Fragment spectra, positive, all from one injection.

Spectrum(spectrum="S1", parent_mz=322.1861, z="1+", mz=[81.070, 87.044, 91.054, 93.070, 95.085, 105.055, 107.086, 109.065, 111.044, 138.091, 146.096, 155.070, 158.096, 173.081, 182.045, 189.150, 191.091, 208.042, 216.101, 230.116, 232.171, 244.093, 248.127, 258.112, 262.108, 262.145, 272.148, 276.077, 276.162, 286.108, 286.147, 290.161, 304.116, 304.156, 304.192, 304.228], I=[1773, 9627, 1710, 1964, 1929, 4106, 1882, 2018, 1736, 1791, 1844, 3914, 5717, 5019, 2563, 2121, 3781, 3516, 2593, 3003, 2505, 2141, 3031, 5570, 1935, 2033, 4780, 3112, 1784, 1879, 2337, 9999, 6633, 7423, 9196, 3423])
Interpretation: Low-mass fragments fit 173.081 C8H13O4+, 111.044 C6H7O2+, 109.065 C7H9O+, 107.086 C8H11+, 105.055 C4H9O3+, 95.085 C7H11+, 93.070 C7H9+, 91.054 C7H7+, 87.044 C4H7O2+, 81.070 C6H9+. Often a marker: 91.054 (benzyl or tropylium); isomers are possible. Retention time: 5.0 min.

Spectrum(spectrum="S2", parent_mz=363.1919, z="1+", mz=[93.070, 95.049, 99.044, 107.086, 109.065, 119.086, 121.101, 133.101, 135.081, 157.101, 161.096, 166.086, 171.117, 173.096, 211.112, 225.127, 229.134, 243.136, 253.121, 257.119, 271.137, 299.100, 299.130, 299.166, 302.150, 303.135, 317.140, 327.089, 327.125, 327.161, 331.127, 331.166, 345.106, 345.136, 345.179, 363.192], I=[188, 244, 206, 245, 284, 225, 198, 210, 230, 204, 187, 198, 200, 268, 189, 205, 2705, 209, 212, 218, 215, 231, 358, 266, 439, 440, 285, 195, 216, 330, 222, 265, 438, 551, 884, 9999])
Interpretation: Low-mass fragments fit 171.117 C13H15+, 157.101 C12H13+, 135.081 C9H11O+, 119.086 C9H11+, 109.065 C7H9O+, 107.086 C8H11+, 99.044 C5H7O2+, 95.049 C6H7O+, 93.070 C7H9+. Retention time: 5.2 min.

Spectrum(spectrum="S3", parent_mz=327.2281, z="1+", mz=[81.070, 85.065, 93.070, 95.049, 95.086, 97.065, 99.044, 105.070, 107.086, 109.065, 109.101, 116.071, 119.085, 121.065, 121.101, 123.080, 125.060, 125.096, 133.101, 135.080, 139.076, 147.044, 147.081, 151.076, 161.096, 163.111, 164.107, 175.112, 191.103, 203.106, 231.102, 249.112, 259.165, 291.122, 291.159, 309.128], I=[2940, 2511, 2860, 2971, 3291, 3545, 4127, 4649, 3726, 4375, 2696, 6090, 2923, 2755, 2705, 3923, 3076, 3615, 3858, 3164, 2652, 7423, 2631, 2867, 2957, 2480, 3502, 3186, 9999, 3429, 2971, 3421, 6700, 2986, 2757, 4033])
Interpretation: Best ion formula, uncertain: C17H31N2O4+. Retention time: 5.2 min.
Fragment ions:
259.165: C12H23N2O4+ loss of C5H8
191.103: C7H15N2O4+
175.112: C12H15O+
164.107: C10H14NO+
163.111: C11H15O+
161.096: C11H13O+
151.076: C9H11O2+
147.081: C10H11O+
147.044: C9H7O2+
139.076: C8H11O2+
135.080: C9H11O+
125.096: C8H13O+
125.060: C7H9O2+
121.065: C8H9O+
119.085: C9H11+
116.071: C5H10NO2+
109.101: C8H13+
109.065: C7H9O+
107.086: C8H11+
105.070: C8H9+
99.044: C5H7O2+
97.065: C6H9O+
95.086: C7H11+
95.049: C6H7O+
93.070: C7H9+
85.065: C5H9O+
81.070: C6H9+
Chance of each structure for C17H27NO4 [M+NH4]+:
COC1C(OC(N)=O)CCC2(CO2)C1C(C)=CCC=C(C)C (10%)
other (90%)

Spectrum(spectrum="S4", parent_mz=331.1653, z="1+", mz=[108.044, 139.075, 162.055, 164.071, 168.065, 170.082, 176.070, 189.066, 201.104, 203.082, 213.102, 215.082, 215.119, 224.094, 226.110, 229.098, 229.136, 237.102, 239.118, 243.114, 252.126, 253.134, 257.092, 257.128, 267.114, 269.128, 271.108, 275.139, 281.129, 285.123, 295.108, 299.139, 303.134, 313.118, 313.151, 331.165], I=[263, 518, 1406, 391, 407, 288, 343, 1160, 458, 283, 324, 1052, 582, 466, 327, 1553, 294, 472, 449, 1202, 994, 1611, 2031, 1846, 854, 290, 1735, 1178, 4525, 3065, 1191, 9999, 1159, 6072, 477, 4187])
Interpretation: C18H23N2O4+; most likely C18H22N2O4 as [M+H]+. No structure assigned. Retention time: 5.1 min.
Fragment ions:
331.165: C18H23N2O4+ (precursor)
303.134: C16H19N2O4+ loss of C2H4
299.139: C17H19N2O3+ loss of CH4O
285.123: C16H17N2O3+ loss of C2H6O
281.129: C17H17N2O2+ loss of CH6O2
275.139: C15H19N2O3+ loss of C3H4O
271.108: C15H15N2O3+ loss of C3H8O
267.114: C16H15N2O2+ loss of C2H8O2
257.128: C15H17N2O2+ loss of C3H6O2
257.092: C14H13N2O3+ loss of C4H10O
253.134: C16H17N2O+ loss of C2H6O3
243.114: C14H15N2O2+ loss of C4H8O2
239.118: C15H15N2O+ loss of C3H8O3
237.102: C15H13N2O+ loss of C3H10O3
229.098: C13H13N2O2+
215.119: C13H15N2O+
215.082: C12H11N2O2+
189.066: C10H9N2O2+
168.065: C8H10NO3+
162.055: C9H8NO2+
139.075: C8H11O2+

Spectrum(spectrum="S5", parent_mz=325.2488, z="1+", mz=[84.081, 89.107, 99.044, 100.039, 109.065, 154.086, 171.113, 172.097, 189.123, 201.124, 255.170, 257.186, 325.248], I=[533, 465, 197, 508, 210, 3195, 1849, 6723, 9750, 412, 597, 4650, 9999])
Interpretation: C18H33N2O3+; most likely C18H32N2O3 as [M+H]+. No structure assigned. Retention time: 5.1 min.
Fragment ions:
325.248: C18H33N2O3+ (precursor)
257.186: C13H25N2O3+ loss of C5H8
255.170: C13H23N2O3+ loss of C5H10
201.124: C9H17N2O3+
189.123: C8H17N2O3+
172.097: C8H14NO3+
171.113: C8H15N2O2+
154.086: C8H12NO2+
100.039: C4H6NO2+
89.107: C4H13N2+
84.081: C5H10N+

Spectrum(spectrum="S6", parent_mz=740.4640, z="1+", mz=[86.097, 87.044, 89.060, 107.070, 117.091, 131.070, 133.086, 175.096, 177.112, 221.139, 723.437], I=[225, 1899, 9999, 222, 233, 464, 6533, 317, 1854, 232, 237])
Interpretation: Likely HO-PEG16-OH, OCCOCCOCCOCCOCCOCCOCCOCCOCCOCCOCCOCCOCCOCCOCCOCCO (C32H66O17, [M+NH4]+). Likely class: Organooxygen compounds. Retention time: 5.0 min.
Fragment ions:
177.112: C8H17O4+ (*CCOCCOCCOCCO)
131.070: C6H11O3+
89.060: C4H9O2+ (*CCOCCO)
87.044: C4H7O2+
Chance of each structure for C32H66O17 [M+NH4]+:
HO-PEG16-OH, OCCOCCOCCOCCOCCOCCOCCOCCOCCOCCOCCOCCOCCOCCOCCOCCO (83%)
other (17%)

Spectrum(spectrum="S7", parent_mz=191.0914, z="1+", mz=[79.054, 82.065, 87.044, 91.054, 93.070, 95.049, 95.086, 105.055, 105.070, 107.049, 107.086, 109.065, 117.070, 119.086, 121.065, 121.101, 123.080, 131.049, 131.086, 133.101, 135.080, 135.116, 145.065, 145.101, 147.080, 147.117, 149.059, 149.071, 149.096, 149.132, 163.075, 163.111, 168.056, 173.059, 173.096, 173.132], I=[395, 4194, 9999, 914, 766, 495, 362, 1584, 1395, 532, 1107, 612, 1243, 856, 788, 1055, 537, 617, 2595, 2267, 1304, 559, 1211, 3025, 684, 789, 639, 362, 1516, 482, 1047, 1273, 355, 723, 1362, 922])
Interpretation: C8H15O5+; most likely C8H14O5 as [M+H]+. No structure assigned. Retention time: 5.1 min.

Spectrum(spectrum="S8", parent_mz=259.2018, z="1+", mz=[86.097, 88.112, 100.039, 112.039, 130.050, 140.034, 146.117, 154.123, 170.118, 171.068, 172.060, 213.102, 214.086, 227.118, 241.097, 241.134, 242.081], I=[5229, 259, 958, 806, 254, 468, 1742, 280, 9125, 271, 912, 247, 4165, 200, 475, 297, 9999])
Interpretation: C13H27N2O3+; most likely C13H26N2O3 as [M+H]+. No structure assigned. Retention time: 5.1 min.
Fragment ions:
170.118: C9H16NO2+ loss of C4H11NO
146.117: C7H16NO2+
112.039: C5H6NO2+
100.039: C4H6NO2+
86.097: C5H12N+

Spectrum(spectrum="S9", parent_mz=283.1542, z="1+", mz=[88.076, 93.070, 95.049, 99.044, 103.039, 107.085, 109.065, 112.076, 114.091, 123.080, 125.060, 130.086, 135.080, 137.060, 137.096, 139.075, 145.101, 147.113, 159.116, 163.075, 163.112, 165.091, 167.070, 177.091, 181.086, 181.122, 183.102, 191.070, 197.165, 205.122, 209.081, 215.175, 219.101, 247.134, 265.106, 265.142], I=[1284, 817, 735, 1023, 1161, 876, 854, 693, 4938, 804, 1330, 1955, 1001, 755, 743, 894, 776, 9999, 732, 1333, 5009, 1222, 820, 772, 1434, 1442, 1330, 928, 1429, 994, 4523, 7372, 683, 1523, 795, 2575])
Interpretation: Neutral losses: H2O to 265.142. Low-mass fragments fit 163.112 C11H15O+, 147.113 C6H15N2O2+, 145.101 C11H13+, 139.075 C8H11O2+, 137.096 C9H13O+, 135.080 C9H11O+, 130.086 C6H12NO2+, 125.060 C7H9O2+, 114.091 C6H12NO+, 112.076 C6H10NO+, 109.065 C7H9O+, 107.085 C8H11+, 103.039 C4H7O3+, 99.044 C5H7O2+, 95.049 C6H7O+, 93.070 C7H9+, 88.076 C4H10NO+. Retention time: 5.1 min.

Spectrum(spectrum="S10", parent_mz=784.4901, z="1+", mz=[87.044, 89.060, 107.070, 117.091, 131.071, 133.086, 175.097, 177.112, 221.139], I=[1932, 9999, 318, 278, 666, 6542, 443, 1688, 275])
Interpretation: Likely HO-PEG17-OH, OCCOCCOCCOCCOCCOCCOCCOCCOCCOCCOCCOCCOCCOCCOCCOCCOCCO (C34H70O18, [M+NH4]+). Likely class: Organooxygen compounds. Retention time: 5.1 min.
Fragment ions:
177.112: C8H17O4+ (*CCOCCOCCOCCO)
175.097: C8H15O4+
131.071: C6H11O3+
89.060: C4H9O2+ (*CCOCCO)
87.044: C4H7O2+
Chance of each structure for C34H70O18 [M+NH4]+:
HO-PEG17-OH, OCCOCCOCCOCCOCCOCCOCCOCCOCCOCCOCCOCCOCCOCCOCCOCCOCCO (87%)
other (13%)

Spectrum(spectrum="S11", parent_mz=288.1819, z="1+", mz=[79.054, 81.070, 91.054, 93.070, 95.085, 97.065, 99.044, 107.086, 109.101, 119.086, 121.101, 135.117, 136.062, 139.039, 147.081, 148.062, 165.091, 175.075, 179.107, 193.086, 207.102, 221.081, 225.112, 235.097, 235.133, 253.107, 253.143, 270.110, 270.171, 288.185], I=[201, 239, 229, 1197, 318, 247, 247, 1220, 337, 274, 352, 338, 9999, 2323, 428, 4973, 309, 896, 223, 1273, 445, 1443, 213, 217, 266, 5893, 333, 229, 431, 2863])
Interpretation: Low-mass fragments fit 148.062 C6H6N5+, 136.062 C5H6N5+, 107.086 C8H11+, 93.070 C7H9+. Often a marker: 136.062 (protonated adenine); isomers are possible. Retention time: 5.0 min.

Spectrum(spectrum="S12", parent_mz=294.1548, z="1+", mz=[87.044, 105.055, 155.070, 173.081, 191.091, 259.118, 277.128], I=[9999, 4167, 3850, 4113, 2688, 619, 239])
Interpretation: Tentatively 3R-[3R-(3R-Hydroxybutyryloxy)-butyryloxy)buteric acid, CC(O)CC(=O)OC(C)CC(=O)OC(C)CC(=O)O (C12H20O7, [M+NH4]+). Likely class: Carboxylic acids and derivatives. Retention time: 5.0 min.
Fragment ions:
259.118: C12H19O6+ loss of H2O + NH3
191.091: C8H15O5+
173.081: C8H13O4+
155.070: C8H11O3+
105.055: C4H9O3+
87.044: C4H7O2+
Chance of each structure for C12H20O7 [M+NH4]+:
3R-[3R-(3R-Hydroxybutyryloxy)-butyryloxy)buteric acid, CC(O)CC(=O)OC(C)CC(=O)OC(C)CC(=O)O (70%)
other (30%)

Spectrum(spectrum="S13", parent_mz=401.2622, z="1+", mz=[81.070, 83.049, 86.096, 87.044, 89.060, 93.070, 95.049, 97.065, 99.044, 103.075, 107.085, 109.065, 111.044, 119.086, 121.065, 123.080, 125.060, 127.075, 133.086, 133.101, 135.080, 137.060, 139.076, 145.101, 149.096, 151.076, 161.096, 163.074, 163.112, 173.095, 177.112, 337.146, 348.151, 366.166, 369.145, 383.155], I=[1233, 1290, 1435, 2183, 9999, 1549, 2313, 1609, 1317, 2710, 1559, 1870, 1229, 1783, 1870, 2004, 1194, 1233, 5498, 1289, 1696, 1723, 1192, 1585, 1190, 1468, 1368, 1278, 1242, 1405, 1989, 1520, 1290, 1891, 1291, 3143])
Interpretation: Low-mass fragments fit 163.112 C11H15O+, 151.076 C9H11O2+, 149.096 C10H13O+, 139.076 C8H11O2+, 137.060 C8H9O2+, 135.080 C9H11O+, 127.075 C7H11O2+, 125.060 C7H9O2+, 121.065 C8H9O+, 119.086 C9H11+, 111.044 C6H7O2+, 109.065 C7H9O+, 107.085 C8H11+, 103.075 C5H11O2+, 99.044 C5H7O2+, 97.065 C6H9O+, 95.049 C6H7O+, 93.070 C7H9+, 89.060 C4H9O2+, 87.044 C4H7O2+, 86.096 C5H12N+, 83.049 C5H7O+, 81.070 C6H9+. Often a marker: 89.060 (polyethylene glycol unit); isomers are possible. Retention time: 5.1 min.

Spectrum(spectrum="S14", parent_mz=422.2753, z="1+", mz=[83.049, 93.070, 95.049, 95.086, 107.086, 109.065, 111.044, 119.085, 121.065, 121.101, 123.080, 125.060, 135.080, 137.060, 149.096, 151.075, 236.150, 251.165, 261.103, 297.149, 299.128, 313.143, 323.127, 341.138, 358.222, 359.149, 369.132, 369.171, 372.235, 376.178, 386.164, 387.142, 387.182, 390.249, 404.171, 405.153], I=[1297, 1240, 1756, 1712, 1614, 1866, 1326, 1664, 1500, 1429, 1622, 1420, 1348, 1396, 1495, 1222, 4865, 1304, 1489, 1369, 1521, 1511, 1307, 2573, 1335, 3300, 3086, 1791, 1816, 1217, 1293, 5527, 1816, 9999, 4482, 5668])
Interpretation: Neutral losses: CH4O to 390.249. Low-mass fragments fit 149.096 C10H13O+, 137.060 C8H9O2+, 135.080 C9H11O+, 125.060 C7H9O2+, 121.065 C8H9O+, 119.085 C9H11+, 111.044 C6H7O2+, 109.065 C7H9O+, 107.086 C8H11+, 95.086 C7H11+, 95.049 C6H7O+, 93.070 C7H9+, 83.049 C5H7O+. Retention time: 5.2 min.

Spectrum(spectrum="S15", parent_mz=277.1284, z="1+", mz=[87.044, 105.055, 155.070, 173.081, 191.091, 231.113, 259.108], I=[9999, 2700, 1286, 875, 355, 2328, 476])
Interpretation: Tentatively 3R-[3R-(3R-Hydroxybutyryloxy)-butyryloxy)buteric acid, CC(O)CC(=O)OC(C)CC(=O)OC(C)CC(=O)O (C12H20O7, [M+H]+). Retention time: 5.0 min.
Fragment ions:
173.081: C8H13O4+
155.070: C8H11O3+
105.055: C4H9O3+
87.044: C4H7O2+
Chance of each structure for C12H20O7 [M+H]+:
3R-[3R-(3R-Hydroxybutyryloxy)-butyryloxy)buteric acid, CC(O)CC(=O)OC(C)CC(=O)OC(C)CC(=O)O (53%)
other (47%)

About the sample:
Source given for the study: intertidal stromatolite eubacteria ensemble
Instrument: Q Exactive
Method: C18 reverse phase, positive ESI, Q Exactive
Material: pool water (dissolved organic matter)
Setting: stromatolite barrage pool
Site: S7
Study: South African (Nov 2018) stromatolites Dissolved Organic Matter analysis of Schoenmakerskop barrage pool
